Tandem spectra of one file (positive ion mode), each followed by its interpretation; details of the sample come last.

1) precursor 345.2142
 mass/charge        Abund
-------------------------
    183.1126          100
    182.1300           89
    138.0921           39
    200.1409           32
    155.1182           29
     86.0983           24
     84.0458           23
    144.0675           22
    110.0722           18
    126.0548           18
Ion formula C15H29N4O5+; adduct and structure open. Retention 0.9 min.
Peak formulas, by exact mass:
  84.0458: C4H6NO+
  110.0722: C5H8N3+
  126.0548: C6H8NO2+
  138.0921: C8H12NO+
  155.1182: C8H15N2O+
  182.1300: C9H16N3O+
  200.1409: C9H18N3O2+

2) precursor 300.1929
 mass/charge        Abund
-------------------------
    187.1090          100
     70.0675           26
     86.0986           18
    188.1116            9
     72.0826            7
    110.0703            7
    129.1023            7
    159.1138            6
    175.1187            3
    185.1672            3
Ion C14H26N3O4+, likely [M+H]+ of C14H25N3O4; structure open. This scan alone may not settle the call. Retention 1.0 min.
Peak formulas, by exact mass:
  159.1138: C7H15N2O2+
  187.1090: C8H15N2O3+

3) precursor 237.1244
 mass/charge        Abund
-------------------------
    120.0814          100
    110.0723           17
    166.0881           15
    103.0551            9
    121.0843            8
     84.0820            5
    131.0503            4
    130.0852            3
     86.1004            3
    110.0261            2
Ion C12H17N2O3+, likely [M+H]+ of C12H16N2O3; structure open. Likely class: Carboxylic acids and derivatives. This scan alone may not settle the call. Retention 1.0 min.
Peak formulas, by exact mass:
  84.0820: C5H10N+
  103.0551: C8H7+
Ranked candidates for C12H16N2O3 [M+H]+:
  0.13 2-(ethylcarbamoylamino)-3-phenylpropanoic acid, CCNC(=O)NC(Cc1ccccc1)C(=O)O
  0.10 Ala-phe, CC(N)C(=O)NC(Cc1ccccc1)C(=O)O
  0.04 beta-Ala-Phe, NCCC(=O)NC(Cc1ccccc1)C(=O)O
  0.73 none of these

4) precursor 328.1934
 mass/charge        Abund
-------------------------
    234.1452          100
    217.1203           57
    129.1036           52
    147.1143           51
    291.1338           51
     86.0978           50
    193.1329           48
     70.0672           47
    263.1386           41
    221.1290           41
No annotation. Retention 1.0 min.

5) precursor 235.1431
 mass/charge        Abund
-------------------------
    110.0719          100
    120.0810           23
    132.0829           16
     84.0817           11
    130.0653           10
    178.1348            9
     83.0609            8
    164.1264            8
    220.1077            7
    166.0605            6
Low-mass fragments fit 130.0653 C9H8N+, 84.0817 C5H10N+, 83.0609 C4H7N2+. Retention 1.1 min.

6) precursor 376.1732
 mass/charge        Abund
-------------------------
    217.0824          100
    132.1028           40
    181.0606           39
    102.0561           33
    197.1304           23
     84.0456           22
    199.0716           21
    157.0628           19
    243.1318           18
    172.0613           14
Ion C15H26N3O8+, likely [M+H]+ of C15H25N3O8; structure open. Likely class: Polypeptides. Retention 1.1 min.
Peak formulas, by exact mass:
  84.0456: C4H6NO+
  102.0561: C4H8NO2+
  132.1028: C6H14NO2+
  172.0613: C7H10NO4+
  197.1304: C10H17N2O2+
  199.0716: C8H11N2O4+
  217.0824: C8H13N2O5+

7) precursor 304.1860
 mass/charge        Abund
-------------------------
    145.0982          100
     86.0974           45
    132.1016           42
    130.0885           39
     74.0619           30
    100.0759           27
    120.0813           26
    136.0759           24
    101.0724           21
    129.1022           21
Ion C13H26N3O5+, likely [M+H]+ of C13H25N3O5; structure open. Retention 1.1 min.
Peak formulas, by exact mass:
  86.0974: C5H12N+
  100.0759: C5H10NO+
  132.1016: C6H14NO2+
  145.0982: C6H13N2O2+
Ranked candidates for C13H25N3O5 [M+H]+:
  0.10 Thr-Ala-Leu, CC(C)CC(NC(=O)C(C)NC(=O)C(N)C(C)O)C(=O)O
  0.10 Thr-Ala-Ile, CCC(C)C(NC(=O)C(C)NC(=O)C(N)C(C)O)C(=O)O
  0.80 none of these

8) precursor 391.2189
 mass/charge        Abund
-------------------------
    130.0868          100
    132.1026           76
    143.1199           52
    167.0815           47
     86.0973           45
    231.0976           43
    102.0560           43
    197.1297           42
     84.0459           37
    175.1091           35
Best ion formula, uncertain: C16H31N4O7+. Retention 1.2 min.
Peak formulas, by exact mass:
  86.0973: C5H12N+
  102.0560: C4H8NO2+
  130.0868: C6H12NO2+
  132.1026: C6H14NO2+
  167.0815: C8H11N2O2+
  175.1091: C7H15N2O3+
  197.1297: C10H17N2O2+
Ranked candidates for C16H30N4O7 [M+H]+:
  0.08 CC(C)CC(NC(=O)CNC(=O)C(NC(=O)C(N)C(C)O)C(C)O)C(=O)O (in silico)
  0.05 CCC(C)C(NC(=O)CNC(=O)C(NC(=O)C(N)C(C)O)C(C)O)C(=O)O (in silico)
  0.87 none of these

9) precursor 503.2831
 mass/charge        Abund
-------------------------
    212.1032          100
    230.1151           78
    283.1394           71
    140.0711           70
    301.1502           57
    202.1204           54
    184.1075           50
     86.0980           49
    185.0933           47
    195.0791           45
Ion C21H39N6O8+, likely [M+H]+ of C21H38N6O8; structure open. Retention 1.3 min.
Peak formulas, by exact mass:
  140.0711: C7H10NO2+
  184.1075: C6H12N6O+•
  185.0933: C8H13N2O3+
  195.0791: C12H9N3+•
  202.1204: C8H16N3O3+
  212.1032: C9H14N3O3+
  230.1151: C9H16N3O4+
  283.1394: C11H23O8+
Ranked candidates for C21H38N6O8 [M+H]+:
  0.13 CC(C)CC(NC(=O)C(C)NC(=O)C(NC(=O)C(N)CCC(N)=O)C(C)O)C(=O)NC(C)C(=O)O (in silico)
  0.87 none of these

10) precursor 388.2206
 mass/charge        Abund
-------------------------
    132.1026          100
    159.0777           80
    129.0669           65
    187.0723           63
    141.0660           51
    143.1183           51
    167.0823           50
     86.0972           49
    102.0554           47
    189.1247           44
Tentative formulas, best first: C16H30N5O6+ 0.15. Low-mass fragments fit 167.0823 C8H11N2O2+, 159.0777 C6H11N2O3+, 141.0660 C6H9N2O2+, 132.1026 C6H14NO2+, 129.0669 C5H9N2O2+, 102.0554 C4H8NO2+, 86.0972 C5H12N+. Commonly read as 86.0972 (leucine or isoleucine immonium), though other structures fit. Retention 1.3 min.

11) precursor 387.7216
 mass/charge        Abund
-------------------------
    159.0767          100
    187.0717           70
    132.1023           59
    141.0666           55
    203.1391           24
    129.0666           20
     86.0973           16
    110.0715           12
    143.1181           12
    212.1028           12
Low-mass fragments fit 159.0767 C6H11N2O3+, 141.0666 C6H9N2O2+, 132.1023 C6H14NO2+, 129.0666 C5H9N2O2+, 110.0715 C5H8N3+, 86.0973 C5H12N+. Commonly read as 86.0973 (leucine or isoleucine immonium), though other structures fit. Retention 1.3 min.

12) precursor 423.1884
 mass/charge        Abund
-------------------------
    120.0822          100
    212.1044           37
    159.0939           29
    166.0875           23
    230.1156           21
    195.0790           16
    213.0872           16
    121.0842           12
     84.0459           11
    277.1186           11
Ion C19H27N4O7+, likely [M+H]+ of C19H26N4O7; structure open. Retention 1.6 min.
Peak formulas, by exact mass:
  166.0875: C9H12NO2+
  212.1044: C9H14N3O3+
  213.0872: C9H13N2O4+
  230.1156: C9H16N3O4+
  277.1186: C14H17N2O4+
Ranked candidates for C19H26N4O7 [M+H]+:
  0.15 Glu-Gln-Phe, NC(=O)CCC(NC(=O)C(N)CCC(=O)O)C(=O)NC(Cc1ccccc1)C(=O)O
  0.09 Gln-Glu-Phe, NC(=O)CCC(N)C(=O)NC(CCC(=O)O)C(=O)NC(Cc1ccccc1)C(=O)O
  0.76 none of these

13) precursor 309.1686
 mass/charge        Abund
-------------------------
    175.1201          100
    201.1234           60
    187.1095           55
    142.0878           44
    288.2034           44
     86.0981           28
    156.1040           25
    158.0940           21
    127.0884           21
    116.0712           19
Low-mass fragments fit 116.0712 C5H10NO2+. Retention 1.7 min.

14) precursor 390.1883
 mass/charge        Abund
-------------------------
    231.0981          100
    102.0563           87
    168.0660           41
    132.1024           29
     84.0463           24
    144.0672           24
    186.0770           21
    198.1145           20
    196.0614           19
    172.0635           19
Ion C16H28N3O8+, likely [M+H]+ of C16H27N3O8; structure open. Retention 1.8 min.
Peak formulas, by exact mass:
  102.0563: C4H8NO2+
  132.1024: C6H14NO2+
  144.0672: C6H10NO3+
  168.0660: C8H10NO3+
  172.0635: C10H8N2O+•
  186.0770: C8H12NO4+
  196.0614: C9H10NO4+
  231.0981: C9H15N2O5+

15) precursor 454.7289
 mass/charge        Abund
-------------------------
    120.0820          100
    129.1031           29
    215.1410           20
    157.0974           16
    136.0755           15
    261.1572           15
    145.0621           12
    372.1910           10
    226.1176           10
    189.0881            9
No annotation. Retention 1.8 min.

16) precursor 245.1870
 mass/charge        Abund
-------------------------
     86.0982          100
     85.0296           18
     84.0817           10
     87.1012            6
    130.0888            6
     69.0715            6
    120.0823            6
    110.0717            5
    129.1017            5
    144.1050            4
Best ion formula, uncertain: C12H25N2O3+. This scan alone may not settle the call. Much of the strong signal is not assigned to this ion. Retention 1.9 min.

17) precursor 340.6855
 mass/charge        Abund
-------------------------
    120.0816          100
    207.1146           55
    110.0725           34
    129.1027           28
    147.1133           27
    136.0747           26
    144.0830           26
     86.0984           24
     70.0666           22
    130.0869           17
Low-mass fragments fit 130.0869 C6H12NO2+. Retention 2.2 min.

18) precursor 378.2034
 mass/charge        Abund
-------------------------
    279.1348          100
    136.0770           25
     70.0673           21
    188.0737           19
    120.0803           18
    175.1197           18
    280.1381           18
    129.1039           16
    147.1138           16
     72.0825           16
Ion formula C19H28N3O5+; adduct and structure open. This scan alone may not settle the call. Retention 2.2 min.

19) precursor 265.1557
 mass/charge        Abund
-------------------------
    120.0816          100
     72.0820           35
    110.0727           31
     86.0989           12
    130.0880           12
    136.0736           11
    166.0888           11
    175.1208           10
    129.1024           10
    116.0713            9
[M+H]+ of C14H20N2O3; a weak lead is Valylphenylalanine, CC(C)C(N)C(=O)NC(Cc1ccccc1)C(=O)O or something close to it. This scan alone may not settle the call. Retention 2.2 min.
Peak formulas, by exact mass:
  72.0820: C4H10N+
  116.0713: C5H10NO2+
Ranked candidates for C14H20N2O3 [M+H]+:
  0.22 Valylphenylalanine, CC(C)C(N)C(=O)NC(Cc1ccccc1)C(=O)O
  0.78 none of these

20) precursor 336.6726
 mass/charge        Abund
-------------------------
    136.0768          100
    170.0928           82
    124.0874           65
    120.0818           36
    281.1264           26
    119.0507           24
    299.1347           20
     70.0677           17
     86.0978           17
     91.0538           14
Low-mass fragments fit 124.0874 C6H10N3+. Retention 2.2 min.

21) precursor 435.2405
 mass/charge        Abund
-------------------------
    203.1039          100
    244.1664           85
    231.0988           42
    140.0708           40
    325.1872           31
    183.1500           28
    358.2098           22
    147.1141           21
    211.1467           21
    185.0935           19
Likely magnesium adduct ion: MgC15H38N3O8Na+. Retention 2.3 min.

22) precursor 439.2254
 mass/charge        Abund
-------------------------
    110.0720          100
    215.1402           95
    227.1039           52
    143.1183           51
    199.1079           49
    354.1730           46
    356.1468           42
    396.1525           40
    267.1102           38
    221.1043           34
Low-mass fragments fit 143.1183 C7H15N2O+, 110.0720 C5H8N3+. Commonly read as 110.0720 (histidine immonium), though other structures fit. Retention 2.3 min.

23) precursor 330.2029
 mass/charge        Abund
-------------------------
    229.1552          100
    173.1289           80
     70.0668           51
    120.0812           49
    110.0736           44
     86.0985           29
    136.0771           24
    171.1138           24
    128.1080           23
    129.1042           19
Best ion formula, uncertain: C15H28N3O5+. Retention 2.3 min.
Peak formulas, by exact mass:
  128.1080: C7H14NO+
  171.1138: C8H15N2O2+
  173.1289: C8H17N2O2+
  229.1552: C11H21N2O3+

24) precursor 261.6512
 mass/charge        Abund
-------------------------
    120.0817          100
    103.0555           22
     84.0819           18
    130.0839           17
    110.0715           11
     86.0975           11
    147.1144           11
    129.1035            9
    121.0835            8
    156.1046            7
Unknown. Retention 2.3 min.

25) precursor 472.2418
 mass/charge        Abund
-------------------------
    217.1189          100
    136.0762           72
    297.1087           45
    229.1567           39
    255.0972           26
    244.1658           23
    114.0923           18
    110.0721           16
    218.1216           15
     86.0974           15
Ion C20H34N5O8+, likely [M+H]+ of C20H33N5O8; structure open. Retention 2.3 min.
Peak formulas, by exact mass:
  86.0974: C5H12N+
  110.0721: C5H8N3+
  114.0923: C6H12NO+
  217.1189: C9H17N2O4+
  229.1567: C11H21N2O3+
  244.1658: C11H22N3O3+
  297.1087: C13H17N2O6+
Ranked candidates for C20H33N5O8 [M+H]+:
  0.17 CC(=O)NC(C(=O)NC(CC(N)=O)C(=O)N1CCCC1C(=O)NC(C(=O)O)C(C)O)C(C)C (in silico)
  0.83 none of these

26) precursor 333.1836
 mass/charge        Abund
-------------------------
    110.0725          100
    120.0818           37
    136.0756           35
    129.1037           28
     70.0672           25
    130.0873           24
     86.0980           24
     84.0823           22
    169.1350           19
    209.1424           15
Low-mass fragments fit 169.1350 C9H17N2O+, 130.0873 C6H12NO2+. Retention 2.3 min.

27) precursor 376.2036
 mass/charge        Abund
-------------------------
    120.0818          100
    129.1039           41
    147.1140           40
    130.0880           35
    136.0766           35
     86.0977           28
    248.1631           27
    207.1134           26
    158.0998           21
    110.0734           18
Low-mass fragments fit 147.1140 C6H15N2O2+. Retention 2.4 min.

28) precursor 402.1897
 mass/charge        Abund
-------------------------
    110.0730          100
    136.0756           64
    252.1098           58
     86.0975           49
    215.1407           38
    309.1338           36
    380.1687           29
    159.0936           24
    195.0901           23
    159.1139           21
Low-mass fragments fit 159.1139 C7H15N2O2+, 86.0975 C5H12N+. Commonly read as 86.0975 (leucine or isoleucine immonium), though other structures fit. Retention 2.4 min.

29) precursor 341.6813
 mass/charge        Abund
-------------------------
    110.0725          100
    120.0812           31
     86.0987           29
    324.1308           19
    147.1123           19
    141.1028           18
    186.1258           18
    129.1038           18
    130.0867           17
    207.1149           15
Low-mass fragments fit 141.1028 C7H13N2O+, 130.0867 C6H12NO2+. Retention 2.4 min.

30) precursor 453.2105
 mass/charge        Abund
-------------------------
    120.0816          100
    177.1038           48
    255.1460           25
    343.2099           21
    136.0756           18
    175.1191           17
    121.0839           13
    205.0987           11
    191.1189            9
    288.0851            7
Unassigned. Retention 2.4 min.

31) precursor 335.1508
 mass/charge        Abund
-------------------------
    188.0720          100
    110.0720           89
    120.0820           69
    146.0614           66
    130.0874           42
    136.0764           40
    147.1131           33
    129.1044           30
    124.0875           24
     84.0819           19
Tentative formulas, best first: C19H19N4O2+ 0.25. Low-mass fragments fit 130.0874 C6H12NO2+, 124.0875 C6H10N3+, 110.0720 C5H8N3+, 84.0819 C5H10N+. Commonly read as 110.0720 (histidine immonium), 84.0819 (lysine or pipecolate immonium), though other structures fit. Retention 2.4 min.

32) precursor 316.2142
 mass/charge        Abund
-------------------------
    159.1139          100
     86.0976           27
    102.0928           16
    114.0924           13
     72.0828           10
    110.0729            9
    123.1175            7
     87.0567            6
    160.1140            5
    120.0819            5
Best ion formula, uncertain: C16H30NO5+. This scan alone may not settle the call. Much of the strong signal is not assigned to this ion. Retention 2.4 min.

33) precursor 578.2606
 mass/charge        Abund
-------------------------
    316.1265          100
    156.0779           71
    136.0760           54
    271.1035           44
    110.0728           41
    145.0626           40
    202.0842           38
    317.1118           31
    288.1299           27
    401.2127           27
Ion C22H40N7O9S+, likely [M+H]+ of C22H39N7O9S; structure open. Likely class: Polypeptides. This scan alone may not settle the call. Retention 2.4 min.
Peak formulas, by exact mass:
  156.0779: C6H10N3O2+
  316.1265: C11H18N5O6+

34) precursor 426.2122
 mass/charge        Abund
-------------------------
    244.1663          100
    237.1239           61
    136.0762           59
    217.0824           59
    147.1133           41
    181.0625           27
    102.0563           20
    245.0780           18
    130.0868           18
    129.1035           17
Low-mass fragments fit 147.1133 C6H15N2O2+, 130.0868 C6H12NO2+. Retention 2.5 min.

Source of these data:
Species: Mus musculus
MS platform: impact
Study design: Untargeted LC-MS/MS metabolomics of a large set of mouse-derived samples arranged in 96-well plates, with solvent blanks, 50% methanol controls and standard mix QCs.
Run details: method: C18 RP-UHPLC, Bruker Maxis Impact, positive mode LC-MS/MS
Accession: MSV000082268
